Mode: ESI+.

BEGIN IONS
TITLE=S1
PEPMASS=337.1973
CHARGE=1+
55.018 7 C3H3O+
55.054 25 C4H7+
57.033 18 C3H5O+
57.070 27 C4H9+
67.054 17 C5H7+
69.033 19 C4H5O+
69.069 16 C5H9+
71.049 12 C4H7O+
73.028 12 C3H5O2+
79.053 32 C6H7+
81.069 36 C6H9+
83.048 7 C5H7O+
83.085 6 C6H11+
85.027 12 C4H5O2+
85.064 31 C5H9O+
91.053 19 C7H7+
93.069 19 C7H9+
95.085 12 C7H11+
97.064 8 C6H9O+
99.079 8 C6H11O+
103.038 6 C4H7O3+
107.084 11 C8H11+
109.064 25 C7H9O+
111.043 7 C6H7O2+
111.079 40 C7H11O+
115.038 6 C5H7O3+
125.095 8 C8H13O+
127.074 15 C7H11O2+
129.090 7 C7H13O2+
133.100 38 C10H13+
135.079 10 C9H11O+
137.058 6 C8H9O2+
149.095 100 C10H13O+
153.090 28 C9H13O2+
171.100 33 C9H15O3+
189.110 10
END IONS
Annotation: Likely formula C19H28O5 ([M+H]+, ion C19H29O5+). A better scan would help confirm this. Eluted at 8.1 min.

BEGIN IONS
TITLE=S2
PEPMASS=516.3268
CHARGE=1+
55.054 5 C4H7+
57.033 5 C3H5O+
57.070 13 C4H9+
69.033 4 C4H5O+
69.069 6 C5H9+
70.065 3
71.048 2
73.027 2
79.053 7 C6H7+
81.033 3
81.069 8 C6H9+
83.048 2
83.085 3
85.027 3
85.064 15 C5H9O+
91.053 18 C7H7+
93.069 4
95.084 3
104.061 2
105.069 5 C8H9+
107.084 3
109.064 4 C7H9O+
109.100 2
111.079 11 C7H11O+
125.095 2
127.074 8 C7H11O2+
133.100 100 C10H13+
147.079 3
149.095 31 C10H13O+
153.089 8 C9H13O2+
171.100 21 C9H15O3+
189.110 22 C9H17O4+
337.197 5 C19H29O5+
481.531 2
485.284 4 C29H41O6+ (loss of CH5N)
516.320 3
END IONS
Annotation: Tentative composition C30H46NO6+. A better scan would help confirm this. Eluted at 8.1 min.

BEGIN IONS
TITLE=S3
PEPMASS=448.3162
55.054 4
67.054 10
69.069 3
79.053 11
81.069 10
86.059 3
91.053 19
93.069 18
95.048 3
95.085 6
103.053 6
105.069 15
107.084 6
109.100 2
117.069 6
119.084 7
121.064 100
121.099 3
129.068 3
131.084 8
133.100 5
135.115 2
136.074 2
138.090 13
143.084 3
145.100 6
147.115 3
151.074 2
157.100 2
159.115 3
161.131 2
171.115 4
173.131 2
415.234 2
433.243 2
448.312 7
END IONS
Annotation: Likely formula C28H43NO2 ([M+Na]+, ion C28H43NNaO2+). Eluted at 8.1 min.

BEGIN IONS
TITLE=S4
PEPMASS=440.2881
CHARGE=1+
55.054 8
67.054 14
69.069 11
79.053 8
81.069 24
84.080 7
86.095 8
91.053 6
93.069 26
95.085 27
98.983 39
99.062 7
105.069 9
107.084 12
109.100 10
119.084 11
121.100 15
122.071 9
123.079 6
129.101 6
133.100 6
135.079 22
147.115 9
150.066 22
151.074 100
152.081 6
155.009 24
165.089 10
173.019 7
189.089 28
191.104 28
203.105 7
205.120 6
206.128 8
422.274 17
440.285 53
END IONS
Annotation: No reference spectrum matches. Formula: undetermined. Precursor loses H2O to 422.274. Fragments with one fitting formula: 86.095 C5H12N+, 84.080 C5H10N+, 69.069 C5H9+, 55.054 C4H7+. Eluted at 8.1 min.

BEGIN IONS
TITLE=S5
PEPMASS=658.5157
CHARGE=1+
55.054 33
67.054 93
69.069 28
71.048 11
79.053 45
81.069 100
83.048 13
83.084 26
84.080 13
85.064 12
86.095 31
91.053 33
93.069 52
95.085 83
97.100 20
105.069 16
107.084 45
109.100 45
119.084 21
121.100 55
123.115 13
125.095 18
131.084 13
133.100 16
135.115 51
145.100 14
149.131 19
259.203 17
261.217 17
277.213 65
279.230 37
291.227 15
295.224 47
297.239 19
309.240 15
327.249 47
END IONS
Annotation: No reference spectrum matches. Formula: undetermined. Fragments with one fitting formula: 97.100 C7H13+, 86.095 C5H12N+, 84.080 C5H10N+, 83.084 C6H11+, 69.069 C5H9+, 55.054 C4H7+. Possible markers: 86.095 (leucine or isoleucine immonium). Eluted at 8.1 min.

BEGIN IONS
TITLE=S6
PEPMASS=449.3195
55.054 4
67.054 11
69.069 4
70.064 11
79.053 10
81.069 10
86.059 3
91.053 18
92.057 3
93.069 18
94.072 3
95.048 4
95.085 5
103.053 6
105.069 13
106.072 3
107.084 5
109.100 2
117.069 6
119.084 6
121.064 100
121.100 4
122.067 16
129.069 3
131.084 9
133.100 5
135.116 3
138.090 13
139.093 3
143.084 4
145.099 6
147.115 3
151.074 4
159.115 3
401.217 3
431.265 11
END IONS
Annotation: Tentative composition C28H43NNaO2+. What was isolated is the M+1 isotope of that ion. Eluted at 8.1 min.

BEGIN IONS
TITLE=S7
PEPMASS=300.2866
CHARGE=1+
55.054 2
57.070 15 C4H9+
62.060 100 C2H8NO+
67.054 3
69.069 1
71.085 9 C5H11+
81.069 4 C6H9+
83.085 2
85.100 4 C6H13+
95.085 5 C7H11+
97.100 1
109.100 2
123.116 1
282.277 3
283.261 8 C18H35O2+ (loss of NH3)
300.287 17 C18H38NO2+ precursor
END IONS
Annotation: [M+H]+ of C18H37NO2; probably Palmitoylethanolamide, CCCCCCCCCCCCCCCC(=O)NCCO or a near isomer. Likely class: Organonitrogen compounds. Eluted at 8.1 min.
Candidates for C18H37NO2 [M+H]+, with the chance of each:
- Palmitoylethanolamide, CCCCCCCCCCCCCCCC(=O)NCCO: 88%
- something else: 12%

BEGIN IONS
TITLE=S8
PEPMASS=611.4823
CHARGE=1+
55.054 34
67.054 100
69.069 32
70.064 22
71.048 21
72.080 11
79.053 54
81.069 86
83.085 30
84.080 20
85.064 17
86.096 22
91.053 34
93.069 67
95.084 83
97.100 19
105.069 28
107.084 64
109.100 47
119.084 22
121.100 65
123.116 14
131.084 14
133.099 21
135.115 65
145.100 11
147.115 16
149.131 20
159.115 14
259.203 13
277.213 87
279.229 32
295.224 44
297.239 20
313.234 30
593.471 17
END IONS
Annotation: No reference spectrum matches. Formula: undetermined. Precursor loses H2O to 593.471. Fragments with one fitting formula: 97.100 C7H13+, 86.096 C5H12N+, 84.080 C5H10N+, 83.085 C6H11+, 72.080 C4H10N+, 70.064 C4H8N+, 69.069 C5H9+, 55.054 C4H7+. Possible markers: 86.096 (leucine or isoleucine immonium), 84.080 (lysine or pipecolate immonium), 70.064 (proline immonium). Eluted at 8.1 min.

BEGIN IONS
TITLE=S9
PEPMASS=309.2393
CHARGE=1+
55.018 10 C3H3O+
55.054 28 C4H7+
67.054 40 C5H7+
69.069 43 C5H9+
71.085 12 C5H11+
79.053 37 C6H7+
81.033 39 C5H5O+
81.069 59 C6H9+
83.048 19 C5H7O+
83.085 17 C6H11+
91.053 23 C7H7+
93.069 40 C7H9+
95.048 25 C6H7O+
95.085 33 C7H11+
97.100 15 C7H13+
99.079 14 C6H11O+
105.069 28 C8H9+
107.084 29 C8H11+
109.100 16 C8H13+
119.084 15 C9H11+
121.100 21 C9H13+
125.095 12 C8H13O+
133.100 12 C10H13+
135.079 8 C9H11O+
135.116 16 C10H15+
137.059 51 C8H9O2+
147.115 16 C11H15+
149.131 12 C11H17+
151.110 30 C10H15O+
161.131 13 C12H17+
163.110 8 C11H15O+
179.141 16
259.203 11 C18H27O+ (loss of CH6O2)
277.177 31
277.213 100 C18H29O2+ (loss of CH4O)
309.240 9 C19H33O3+ precursor
END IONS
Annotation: Tentatively the lipid FA 18:3;O methyl ester (C19H32O3, [M+H]+). A better scan would help confirm this. Eluted at 8.2 min.

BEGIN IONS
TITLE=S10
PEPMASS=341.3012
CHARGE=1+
55.054 29 C4H7+
57.033 29 C3H5O+
57.070 23 C4H9+
62.060 6
67.054 56 C5H7+
69.069 41 C5H9+
71.085 20 C5H11+
75.043 20 C3H7O2+
79.054 6 C6H7+
81.069 70 C6H9+
83.085 41 C6H11+
85.064 5 C5H9O+
85.100 8 C6H13+
91.053 4 C7H7+
93.069 7 C7H9+
95.085 100 C7H11+
97.100 46 C7H13+
99.079 7 C6H11O+
105.069 3
107.085 4 C8H11+
109.100 40 C8H13+
111.116 18 C8H15+
119.085 3
123.116 20 C9H15+
135.116 4 C10H15+
137.058 6
137.131 8 C10H17+
151.147 4
152.165 3
159.115 3
249.254 6
267.265 41 C18H35O+ (loss of C3H6O2)
277.176 7
282.320 3
300.288 3
341.301 11
END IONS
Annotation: Tentative composition C21H41O3+. A better scan would help confirm this. Eluted at 8.2 min.

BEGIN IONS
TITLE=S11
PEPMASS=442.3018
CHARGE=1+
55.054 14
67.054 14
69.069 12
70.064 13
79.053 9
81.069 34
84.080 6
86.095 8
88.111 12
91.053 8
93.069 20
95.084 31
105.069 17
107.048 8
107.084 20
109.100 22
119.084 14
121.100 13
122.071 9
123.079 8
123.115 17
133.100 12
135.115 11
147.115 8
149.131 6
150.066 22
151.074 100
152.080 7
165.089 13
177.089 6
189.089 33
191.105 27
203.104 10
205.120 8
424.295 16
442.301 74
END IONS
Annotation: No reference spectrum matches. Ranked ion formulas (unconfirmed): C20H44NO9+ (100% of fragment height). Under C20H44NO9+: peaks explained: 424.295 C20H42NO8+, 203.104 C13H15O2+, 191.105 C12H15O2+, 189.089 C12H13O2+, 177.089 C11H13O2+, 165.089 C10H13O2+, 151.074 C9H11O2+, 149.131 C11H17+, 147.115 C11H15+, 135.115 C10H15+, 133.100 C10H13+, 123.115 C9H15+, 123.079 C8H11O+, 121.100 C9H13+, 119.084 C9H11+, 109.100 C8H13+, 107.084 C8H11+, 107.048 C7H7O+, 105.069 C8H9+, 95.084 C7H11+, 93.069 C7H9+, 91.053 C7H7+, 88.111 C5H14N+, 86.095 C5H12N+, 84.080 C5H10N+, 81.069 C6H9+, 79.053 C6H7+, 70.064 C4H8N+, 69.069 C5H9+, 67.054 C5H7+, 55.054 C4H7+. Precursor loses H2O to 424.295. Eluted at 8.2 min.

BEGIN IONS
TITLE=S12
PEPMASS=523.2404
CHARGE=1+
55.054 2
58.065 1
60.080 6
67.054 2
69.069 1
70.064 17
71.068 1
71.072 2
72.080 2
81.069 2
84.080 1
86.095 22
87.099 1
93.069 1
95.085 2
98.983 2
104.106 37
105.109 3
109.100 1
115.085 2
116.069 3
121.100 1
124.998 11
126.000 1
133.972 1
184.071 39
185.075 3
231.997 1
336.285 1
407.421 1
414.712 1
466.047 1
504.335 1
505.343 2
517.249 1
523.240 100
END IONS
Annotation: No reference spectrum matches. Formula: undetermined. Fragments with one fitting formula: 116.069 C5H10NO2+, 115.085 C5H11N2O+, 104.106 C5H14NO+, 86.095 C5H12N+, 70.064 C4H8N+, 60.080 C3H10N+. Possible markers: 104.106 (choline), 70.064 (proline immonium). Eluted at 8.2 min.

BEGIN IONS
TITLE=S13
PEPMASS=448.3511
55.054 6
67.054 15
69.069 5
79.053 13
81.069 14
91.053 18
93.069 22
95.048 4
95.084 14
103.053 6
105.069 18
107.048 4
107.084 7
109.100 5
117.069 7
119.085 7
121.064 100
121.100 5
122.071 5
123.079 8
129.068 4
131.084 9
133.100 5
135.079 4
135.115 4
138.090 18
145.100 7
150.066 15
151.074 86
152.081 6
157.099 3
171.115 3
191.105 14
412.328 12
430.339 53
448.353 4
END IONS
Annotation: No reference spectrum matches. Ranked ion formulas (unconfirmed): C26H46N3O3+ (100% of fragment height). Precursor loses H2O to 430.339, 2 H2O to 412.328. Fragments with one fitting formula: 69.069 C5H9+, 55.054 C4H7+. Eluted at 8.2 min.

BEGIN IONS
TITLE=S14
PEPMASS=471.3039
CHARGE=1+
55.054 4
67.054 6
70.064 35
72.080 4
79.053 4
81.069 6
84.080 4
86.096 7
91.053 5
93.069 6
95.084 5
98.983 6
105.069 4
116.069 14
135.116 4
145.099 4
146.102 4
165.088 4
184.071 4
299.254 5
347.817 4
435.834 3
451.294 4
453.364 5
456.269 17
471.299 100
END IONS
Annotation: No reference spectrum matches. Formula: undetermined. Precursor loses HF to 451.294. Fragments with one fitting formula: 116.069 C5H10NO2+, 86.096 C5H12N+, 84.080 C5H10N+, 72.080 C4H10N+, 70.064 C4H8N+, 55.054 C4H7+. Possible markers: 70.064 (proline immonium). Eluted at 8.2 min.

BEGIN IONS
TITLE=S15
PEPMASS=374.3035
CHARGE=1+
55.054 16 C4H7+
62.060 100 C2H8NO+
67.054 42
69.069 13 C5H9+
79.053 29
81.069 40
83.085 8 C6H11+
91.053 32
93.069 37
95.085 31
105.069 23
107.085 13
109.100 18
117.069 9
119.084 24
121.064 60
121.100 18
129.069 6
131.084 15
133.100 19
135.079 6
135.115 6
138.090 14
145.100 17
147.115 9
149.095 7
159.115 9
163.111 5
173.115 7
173.131 9
271.238 6
275.197 22 C16H28NaO2+ (loss of C6H13N)
289.213 6 C17H30NaO2+ (loss of C5H11N)
293.208 7
307.224 10
374.302 45 C22H41NNaO2+ precursor
END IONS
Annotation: Tentative composition C22H41NNaO2+. This ion alone may not settle the call. Eluted at 8.2 min.

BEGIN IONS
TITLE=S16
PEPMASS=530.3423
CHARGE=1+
55.054 3
57.033 3
57.070 8 C4H9+
67.054 2
69.033 4
69.069 4
71.048 1
73.028 1
79.053 5 C6H7+
81.069 5 C6H9+
83.048 2
83.085 3
85.027 3
85.064 9 C5H9O+
91.053 17 C7H7+
93.069 3
95.048 1
95.084 2
99.043 1
99.079 1
105.069 4
107.084 2
109.064 4
111.079 8 C7H11O+
123.079 2
125.095 2
127.074 6 C7H11O2+
129.090 1
133.100 100 C10H13+
147.079 4 C10H11O+
149.095 23 C10H13O+
153.089 6 C9H13O2+
171.100 16 C9H15O3+
189.110 21 C9H17O4+
337.197 4
485.285 5 C29H41O6+ (loss of C2H7N)
END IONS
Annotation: Likely formula C31H44O6 ([M+NH4]+, ion C31H48NO6+). A better scan would help confirm this. Eluted at 8.3 min.

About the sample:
Source: Mus musculus
Mass spectrometer: Q Exactive
Study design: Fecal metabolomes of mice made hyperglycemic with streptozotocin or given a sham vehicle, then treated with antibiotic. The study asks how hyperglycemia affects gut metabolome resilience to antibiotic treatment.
Material: feces
Strain: C57BL/6J
Method: Q Exactive
Study: Hyperglycemic Gut Antibiotic Resilience
